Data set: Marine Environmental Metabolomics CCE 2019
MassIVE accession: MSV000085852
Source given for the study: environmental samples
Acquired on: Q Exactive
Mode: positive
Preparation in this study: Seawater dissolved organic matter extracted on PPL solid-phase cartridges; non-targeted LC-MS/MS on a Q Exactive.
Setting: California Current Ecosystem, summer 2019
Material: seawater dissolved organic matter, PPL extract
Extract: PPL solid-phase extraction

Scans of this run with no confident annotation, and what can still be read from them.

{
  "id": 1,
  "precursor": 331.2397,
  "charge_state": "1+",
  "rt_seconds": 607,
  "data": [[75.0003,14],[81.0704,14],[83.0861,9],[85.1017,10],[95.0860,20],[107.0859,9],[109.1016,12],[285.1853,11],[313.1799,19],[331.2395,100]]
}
By mass alone: 109.1016 C8H13+, 107.0859 C8H11+, 95.0860 C7H11+, 85.1017 C6H13+, 83.0861 C6H11+, 81.0704 C6H9+.

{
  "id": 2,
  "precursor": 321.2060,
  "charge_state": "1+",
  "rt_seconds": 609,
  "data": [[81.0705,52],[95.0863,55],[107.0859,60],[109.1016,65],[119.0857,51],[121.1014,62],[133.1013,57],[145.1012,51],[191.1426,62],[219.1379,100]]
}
By mass alone: 121.1014 C9H13+, 119.0857 C9H11+, 109.1016 C8H13+, 107.0859 C8H11+, 95.0863 C7H11+, 81.0705 C6H9+.

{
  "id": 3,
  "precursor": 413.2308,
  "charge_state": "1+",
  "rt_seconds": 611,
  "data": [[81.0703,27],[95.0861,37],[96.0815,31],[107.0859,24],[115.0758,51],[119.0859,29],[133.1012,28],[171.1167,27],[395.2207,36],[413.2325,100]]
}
Ion formula probably C25H33O5+. This ion alone may not settle the call.
Fragment ions: 413.2325 = C25H33O5+ precursor; 171.1167 = C13H15+; 119.0859 = C9H11+; 115.0758 = C6H11O2+; 107.0859 = C8H11+; 95.0861 = C7H11+; 81.0703 = C6H9+

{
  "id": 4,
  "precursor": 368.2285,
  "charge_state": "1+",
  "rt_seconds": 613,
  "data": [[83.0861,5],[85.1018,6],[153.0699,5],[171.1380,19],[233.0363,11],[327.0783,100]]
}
Ion formula probably C16H34NO8+. This scan alone may not settle the call. Some main peaks are unassigned, so the spectrum may be mixed.

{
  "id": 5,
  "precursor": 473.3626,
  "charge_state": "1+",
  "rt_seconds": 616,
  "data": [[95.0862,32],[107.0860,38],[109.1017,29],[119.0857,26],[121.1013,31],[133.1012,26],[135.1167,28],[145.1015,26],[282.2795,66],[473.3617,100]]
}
Ion formula C30H49O4+; adduct and structure open.
Fragment ions: 473.3617 = C30H49O4+ precursor; 135.1167 = C10H15+; 121.1013 = C9H13+; 119.0857 = C9H11+; 109.1017 = C8H13+; 107.0860 = C8H11+; 95.0862 = C7H11+

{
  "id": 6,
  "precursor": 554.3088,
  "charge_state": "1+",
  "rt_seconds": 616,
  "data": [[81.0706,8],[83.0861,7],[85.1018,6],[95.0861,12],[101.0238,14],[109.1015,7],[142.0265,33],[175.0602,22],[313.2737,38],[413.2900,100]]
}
Probably PE 20:1;O2, C25H48NO10P, as [M+H]+.
Fragment ions: 413.2900 = C23H41O6+; 175.0602 = C7H11O5+; 142.0265 = C2H9NO4P+; 109.1015 = C8H13+; 101.0238 = C4H5O3+; 95.0861 = C7H11+; 85.1018 = C6H13+; 83.0861 = C6H11+; 81.0706 = C6H9+

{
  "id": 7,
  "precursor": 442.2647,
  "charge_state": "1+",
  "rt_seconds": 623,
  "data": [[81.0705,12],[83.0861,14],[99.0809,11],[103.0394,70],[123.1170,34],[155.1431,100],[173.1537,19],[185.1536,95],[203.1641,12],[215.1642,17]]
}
Ion C19H40NO10+, likely [M+NH4]+ of C19H36O10; structure open.
Fragment ions: 215.1642 = C12H23O3+; 203.1641 = C11H23O3+; 185.1536 = C11H21O2+; 173.1537 = C10H21O2+; 155.1431 = C10H19O+; 123.1170 = C9H15+; 103.0394 = C4H7O3+; 99.0809 = C6H11O+; 83.0861 = C6H11+; 81.0705 = C6H9+

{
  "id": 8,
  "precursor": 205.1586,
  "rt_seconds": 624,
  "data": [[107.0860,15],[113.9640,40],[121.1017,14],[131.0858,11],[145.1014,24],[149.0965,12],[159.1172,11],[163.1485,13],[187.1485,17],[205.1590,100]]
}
Ion formula C14H21O+; adduct and structure open.
Fragment ions: 205.1590 = C14H21O+ precursor; 187.1485 = C14H19+ (H2O lost); 163.1485 = C12H19+ (C2H2O lost); 159.1172 = C12H15+ (C2H6O lost); 149.0965 = C10H13O+ (C4H8 lost); 131.0858 = C10H11+ (C4H10O lost); 121.1017 = C9H13+ (C5H8O lost); 107.0860 = C8H11+ (C6H10O lost)

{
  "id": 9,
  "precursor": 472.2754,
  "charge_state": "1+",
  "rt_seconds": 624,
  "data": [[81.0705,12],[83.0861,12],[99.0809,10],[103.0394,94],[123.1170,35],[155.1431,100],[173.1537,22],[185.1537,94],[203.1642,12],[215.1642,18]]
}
Ion C20H42NO11+, likely [M+NH4]+ of C20H38O11; structure open.
Fragment ions: 215.1642 = C12H23O3+; 203.1642 = C11H23O3+; 185.1537 = C11H21O2+; 173.1537 = C10H21O2+; 155.1431 = C10H19O+; 123.1170 = C9H15+; 103.0394 = C4H7O3+; 99.0809 = C6H11O+; 83.0861 = C6H11+; 81.0705 = C6H9+

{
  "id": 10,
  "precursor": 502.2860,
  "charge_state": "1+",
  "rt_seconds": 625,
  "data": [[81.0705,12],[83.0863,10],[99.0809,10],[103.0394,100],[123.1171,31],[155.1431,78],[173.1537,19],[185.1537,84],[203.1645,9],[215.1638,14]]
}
Ion C21H44NO12+, likely [M+NH4]+ of C21H40O12; structure open.
Fragment ions: 203.1645 = C11H23O3+; 185.1537 = C11H21O2+; 173.1537 = C10H21O2+; 155.1431 = C10H19O+; 123.1171 = C9H15+; 103.0394 = C4H7O3+; 99.0809 = C6H11O+; 83.0863 = C6H11+; 81.0705 = C6H9+

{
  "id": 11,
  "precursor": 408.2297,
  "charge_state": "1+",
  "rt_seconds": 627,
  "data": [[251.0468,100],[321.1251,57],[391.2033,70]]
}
Ion C22H35NO4P+, likely [M+NH4]+ of C22H31O4P; structure open.

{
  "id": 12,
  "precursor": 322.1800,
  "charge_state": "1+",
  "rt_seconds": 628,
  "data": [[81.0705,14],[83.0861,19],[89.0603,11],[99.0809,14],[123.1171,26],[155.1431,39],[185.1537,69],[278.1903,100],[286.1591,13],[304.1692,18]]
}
Ion formula C21H24NO2+; adduct and structure open.

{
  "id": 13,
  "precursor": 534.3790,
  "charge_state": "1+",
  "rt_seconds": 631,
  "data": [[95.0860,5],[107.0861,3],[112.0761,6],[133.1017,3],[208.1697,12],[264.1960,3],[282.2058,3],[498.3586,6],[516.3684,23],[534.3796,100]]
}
Ion C31H52NO6+, likely [M+H]+ of C31H51NO6; structure open.
Fragment ions: 534.3796 = C31H52NO6+ precursor; 498.3586 = C31H48NO4+ (2 H2O lost); 264.1960 = C16H26NO2+; 208.1697 = C13H22NO+; 112.0761 = C6H10NO+; 107.0861 = C8H11+; 95.0860 = C7H11+

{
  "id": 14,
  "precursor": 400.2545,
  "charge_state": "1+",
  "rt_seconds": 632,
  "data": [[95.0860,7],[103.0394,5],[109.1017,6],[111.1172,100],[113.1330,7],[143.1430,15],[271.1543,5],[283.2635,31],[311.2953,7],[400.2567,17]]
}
Ion formula probably C17H38NO9+. This ion alone may not settle the call.
Fragment ions: 400.2567 = C17H38NO9+ precursor; 271.1543 = C14H23O5+; 143.1430 = C9H19O+; 113.1330 = C8H17+; 111.1172 = C8H15+; 109.1017 = C8H13+; 103.0394 = C4H7O3+; 95.0860 = C7H11+

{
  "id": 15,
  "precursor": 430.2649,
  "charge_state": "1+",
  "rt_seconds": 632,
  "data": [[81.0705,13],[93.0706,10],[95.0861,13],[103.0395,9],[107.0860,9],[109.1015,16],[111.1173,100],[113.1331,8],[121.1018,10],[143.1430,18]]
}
Ion formula probably C18H40NO10+. This ion alone may not settle the call.
Fragment ions: 143.1430 = C9H19O+; 121.1018 = C9H13+; 113.1331 = C8H17+; 111.1173 = C8H15+; 109.1015 = C8H13+; 107.0860 = C8H11+; 103.0395 = C4H7O3+; 95.0861 = C7H11+; 93.0706 = C7H9+; 81.0705 = C6H9+

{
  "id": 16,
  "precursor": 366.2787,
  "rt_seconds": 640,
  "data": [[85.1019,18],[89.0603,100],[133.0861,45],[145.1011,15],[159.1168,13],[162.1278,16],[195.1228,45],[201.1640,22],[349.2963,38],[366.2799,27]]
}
Ion formula probably C25H36NO+. This scan alone may not settle the call. Some main peaks are unassigned, so the spectrum may be mixed.

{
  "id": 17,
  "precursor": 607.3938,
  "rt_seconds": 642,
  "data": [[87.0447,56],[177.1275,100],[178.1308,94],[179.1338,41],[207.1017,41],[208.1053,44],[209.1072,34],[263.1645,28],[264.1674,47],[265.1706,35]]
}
By mass alone: 87.0447 C4H7O2+.

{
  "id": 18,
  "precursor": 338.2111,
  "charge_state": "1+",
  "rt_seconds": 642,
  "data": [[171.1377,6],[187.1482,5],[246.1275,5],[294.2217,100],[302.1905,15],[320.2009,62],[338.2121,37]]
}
Ion formula C22H28NO2+; adduct and structure open.

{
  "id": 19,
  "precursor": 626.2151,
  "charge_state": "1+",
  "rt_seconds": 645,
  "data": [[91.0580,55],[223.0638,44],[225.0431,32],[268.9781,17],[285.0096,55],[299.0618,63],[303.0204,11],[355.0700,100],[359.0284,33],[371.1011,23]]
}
Likely siloxane background ion.

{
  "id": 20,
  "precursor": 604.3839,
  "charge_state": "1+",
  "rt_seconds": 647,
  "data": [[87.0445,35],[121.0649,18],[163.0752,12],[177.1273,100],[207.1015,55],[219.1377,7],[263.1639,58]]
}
[M+NH4]+ of C34H50O8, probably Cc1cc(CCC(=O)OCCOCCOCCOC(=O)CCc2cc(C)c(O)c(C(C)(C)C)c2)cc(C(C)(C)C)c1O. Likely class: Benzene and substituted derivatives.
Fragment ions: 207.1015 = C12H15O3+; 177.1273 = C12H17O+ (piece *Cc1cc(C)c(O)c(C(C)(C)C)c1); 163.0752 = C10H11O2+; 121.0649 = C8H9O+; 87.0445 = C4H7O2+
Structure candidates for C34H50O8 [M+NH4]+, most likely first: 85% Cc1cc(CCC(=O)OCCOCCOCCOC(=O)CCc2cc(C)c(O)c(C(C)(C)C)c2)cc(C(C)(C)C)c1O; 15% not listed

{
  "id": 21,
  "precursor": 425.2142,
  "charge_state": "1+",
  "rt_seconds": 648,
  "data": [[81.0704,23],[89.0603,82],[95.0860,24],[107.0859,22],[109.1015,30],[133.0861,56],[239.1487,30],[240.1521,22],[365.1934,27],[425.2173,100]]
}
Ion C20H34NaO8+, likely [M+Na]+ of C20H34O8; structure open. This scan alone may not settle the call.
Fragment ions: 425.2173 = C20H34NaO8+ precursor; 240.1521 = C17H20O+•; 109.1015 = C8H13+; 107.0859 = C8H11+; 95.0860 = C7H11+; 89.0603 = C4H9O2+; 81.0704 = C6H9+

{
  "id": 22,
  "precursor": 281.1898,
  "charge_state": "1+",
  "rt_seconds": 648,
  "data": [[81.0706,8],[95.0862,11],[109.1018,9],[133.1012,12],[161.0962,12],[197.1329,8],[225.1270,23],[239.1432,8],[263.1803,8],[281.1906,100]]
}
Ion formula C20H25O+; adduct and structure open.
Fragment ions: 281.1906 = C20H25O+ precursor; 263.1803 = C20H23+ (H2O lost); 239.1432 = C17H19O+ (C3H6 lost); 197.1329 = C15H17+ (C5H8O lost); 161.0962 = C11H13O+; 109.1018 = C8H13+; 95.0862 = C7H11+; 81.0706 = C6H9+

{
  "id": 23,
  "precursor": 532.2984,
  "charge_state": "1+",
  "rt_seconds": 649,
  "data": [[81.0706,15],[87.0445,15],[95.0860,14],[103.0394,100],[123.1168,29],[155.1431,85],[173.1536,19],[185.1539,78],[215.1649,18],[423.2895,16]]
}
By mass alone: 155.1431 C10H19O+, 123.1168 C9H15+, 103.0394 C4H7O3+, 95.0860 C7H11+, 87.0445 C4H7O2+, 81.0706 C6H9+.

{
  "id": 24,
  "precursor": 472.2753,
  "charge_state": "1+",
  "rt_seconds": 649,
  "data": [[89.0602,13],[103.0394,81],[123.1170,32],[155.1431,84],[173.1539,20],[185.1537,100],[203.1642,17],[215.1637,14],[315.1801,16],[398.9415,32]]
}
Ion C20H42NO11+, likely [M+NH4]+ of C20H38O11; structure open.
Fragment ions: 203.1642 = C11H23O3+; 185.1537 = C11H21O2+; 173.1539 = C10H21O2+; 155.1431 = C10H19O+; 123.1170 = C9H15+; 103.0394 = C4H7O3+; 89.0602 = C4H9O2+

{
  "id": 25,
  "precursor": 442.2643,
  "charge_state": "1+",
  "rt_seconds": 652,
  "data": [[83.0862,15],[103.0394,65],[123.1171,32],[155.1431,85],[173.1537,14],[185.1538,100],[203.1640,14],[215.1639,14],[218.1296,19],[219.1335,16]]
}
Ion C19H40NO10+, likely [M+NH4]+ of C19H36O10; structure open.
Fragment ions: 203.1640 = C11H23O3+; 185.1538 = C11H21O2+; 173.1537 = C10H21O2+; 155.1431 = C10H19O+; 123.1171 = C9H15+; 103.0394 = C4H7O3+; 83.0862 = C6H11+

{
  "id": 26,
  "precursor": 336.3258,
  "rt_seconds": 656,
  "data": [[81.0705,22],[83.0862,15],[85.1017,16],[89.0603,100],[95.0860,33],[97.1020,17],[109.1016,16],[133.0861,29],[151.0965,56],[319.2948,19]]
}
Ion formula C22H42NO+; adduct and structure open. This scan alone may not settle the call. Some main peaks are unassigned, so the spectrum may be mixed.

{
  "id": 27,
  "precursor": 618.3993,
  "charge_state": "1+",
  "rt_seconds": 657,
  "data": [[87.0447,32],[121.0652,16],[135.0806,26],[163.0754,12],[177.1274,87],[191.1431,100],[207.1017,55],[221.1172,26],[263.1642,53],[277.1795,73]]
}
Ion C35H56NO8+, likely [M+NH4]+ of C35H52O8; structure open. Likely class: Benzene and substituted derivatives.
Fragment ions: 263.1642 = C16H23O3+; 221.1172 = C13H17O3+; 207.1017 = C12H15O3+; 191.1431 = C13H19O+; 177.1274 = C12H17O+; 163.0754 = C10H11O2+; 135.0806 = C9H11O+; 121.0652 = C8H9O+; 87.0447 = C4H7O2+
Structure candidates for C35H52O8 [M+NH4]+, most likely first: 6% COc1c(C)cc(CCC(=O)OCCOCCOCCOC(=O)CCc2cc(C)c(O)c(C(C)(C)C)c2)cc1C(C)(C)C; 5% CCC(C)(C)c1cc(CCC(=O)OCCOCCOCCOC(=O)CCc2cc(C)c(O)c(C(C)(C)C)c2)cc(C)c1O (in silico); 3% Cc1cc(CCC(=O)OCCOCCOCCOC(=O)CCc2cc(C(C)(C)C)c(O)c(C)c2C)cc(C(C)(C)C)c1O (in silico); 86% not listed

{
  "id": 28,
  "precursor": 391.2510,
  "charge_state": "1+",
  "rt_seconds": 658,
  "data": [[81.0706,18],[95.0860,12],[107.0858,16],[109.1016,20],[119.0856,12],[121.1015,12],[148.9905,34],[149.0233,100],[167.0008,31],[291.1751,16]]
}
Ion C20H39O5S+, likely [M+H]+ of C20H38O5S; structure open. This scan alone may not settle the call.
Fragment ions: 167.0008 = C4H7O5S+; 148.9905 = C4H5O4S+; 121.1015 = C9H13+; 119.0856 = C9H11+; 109.1016 = C8H13+; 107.0858 = C8H11+; 95.0860 = C7H11+; 81.0706 = C6H9+
Structure candidates for C20H38O5S [M+H]+, most likely first: 10% CCCCC(CC)COC(=O)CS(=O)CC(=O)OCC(CC)CCCC (in silico); 3% bis(2-ethylhexyl) 2-hydroxysulfanylbutanedioate, CCCCC(CC)COC(=O)CC(SO)C(=O)OCC(CC)CCCC; 87% not listed

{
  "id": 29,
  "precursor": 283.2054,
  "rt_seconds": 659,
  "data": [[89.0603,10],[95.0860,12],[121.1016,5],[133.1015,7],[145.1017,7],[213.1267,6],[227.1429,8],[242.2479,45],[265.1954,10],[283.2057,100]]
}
Ion formula C20H27O+; adduct and structure open.

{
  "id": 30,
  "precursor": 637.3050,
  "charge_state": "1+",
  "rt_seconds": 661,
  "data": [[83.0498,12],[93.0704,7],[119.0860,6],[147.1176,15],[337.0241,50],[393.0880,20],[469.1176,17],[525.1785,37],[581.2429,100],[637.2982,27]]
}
Ion formula probably C33H51O8P2+.

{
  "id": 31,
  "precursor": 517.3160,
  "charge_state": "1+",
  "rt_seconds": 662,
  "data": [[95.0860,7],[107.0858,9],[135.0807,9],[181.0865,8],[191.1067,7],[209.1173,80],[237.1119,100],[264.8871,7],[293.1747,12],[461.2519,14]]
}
Ion formula C30H45O7+; adduct and structure open.

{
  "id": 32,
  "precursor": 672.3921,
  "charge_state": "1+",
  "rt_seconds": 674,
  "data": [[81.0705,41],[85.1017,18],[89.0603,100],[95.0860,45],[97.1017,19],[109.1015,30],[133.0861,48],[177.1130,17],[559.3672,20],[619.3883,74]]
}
By mass alone: 109.1015 C8H13+, 97.1017 C7H13+, 95.0860 C7H11+, 89.0603 C4H9O2+, 85.1017 C6H13+, 81.0705 C6H9+.

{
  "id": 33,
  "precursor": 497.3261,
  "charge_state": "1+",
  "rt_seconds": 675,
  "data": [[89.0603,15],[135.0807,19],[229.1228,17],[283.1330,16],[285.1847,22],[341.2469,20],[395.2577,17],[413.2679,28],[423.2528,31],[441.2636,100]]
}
By mass alone: 135.0807 C9H11O+, 89.0603 C4H9O2+.

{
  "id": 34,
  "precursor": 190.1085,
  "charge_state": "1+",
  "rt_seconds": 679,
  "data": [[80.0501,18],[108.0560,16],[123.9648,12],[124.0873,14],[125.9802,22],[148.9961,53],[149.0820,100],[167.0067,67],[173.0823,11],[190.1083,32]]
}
Ion formula C9H12N5+; adduct and structure open. This scan alone may not settle the call.
Fragment ions: 190.1083 = C9H12N5+ precursor; 173.0823 = C9H9N4+ (NH3 lost); 149.0820 = C7H9N4+ (C2H3N lost); 124.0873 = C6H10N3+ (C3H2N2 lost); 108.0560 = C5H6N3+ (C4H6N2 lost); 80.0501 = C5H6N+
